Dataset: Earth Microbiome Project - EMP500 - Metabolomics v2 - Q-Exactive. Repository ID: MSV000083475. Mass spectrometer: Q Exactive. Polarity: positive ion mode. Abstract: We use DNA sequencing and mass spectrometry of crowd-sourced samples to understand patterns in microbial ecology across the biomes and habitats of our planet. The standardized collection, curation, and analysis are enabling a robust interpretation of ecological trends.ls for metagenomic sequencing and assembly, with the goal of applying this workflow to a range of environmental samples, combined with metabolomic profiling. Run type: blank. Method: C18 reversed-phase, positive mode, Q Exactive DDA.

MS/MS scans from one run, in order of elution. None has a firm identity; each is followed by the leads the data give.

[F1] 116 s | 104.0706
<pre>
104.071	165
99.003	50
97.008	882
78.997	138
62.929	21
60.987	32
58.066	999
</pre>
Ion C4H10NO2+, likely [M+H]+ of C4H9NO2; structure open.

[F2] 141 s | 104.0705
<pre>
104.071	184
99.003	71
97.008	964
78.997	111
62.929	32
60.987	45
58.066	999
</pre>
Ion C4H10NO2+, likely [M+H]+ of C4H9NO2; structure open.

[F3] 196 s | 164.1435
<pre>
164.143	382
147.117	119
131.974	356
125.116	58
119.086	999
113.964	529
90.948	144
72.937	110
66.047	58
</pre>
Composition C11H18N+; not identified further.

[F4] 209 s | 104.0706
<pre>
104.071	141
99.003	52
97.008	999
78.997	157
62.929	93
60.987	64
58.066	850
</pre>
Ion C4H10NO2+, likely [M+H]+ of C4H9NO2; structure open. Some main peaks are unassigned, so the spectrum may be mixed.

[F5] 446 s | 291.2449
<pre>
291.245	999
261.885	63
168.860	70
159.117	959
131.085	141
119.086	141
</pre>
Best ion formula, uncertain: C18H36K+. Another ion of the same compound would help confirm this.
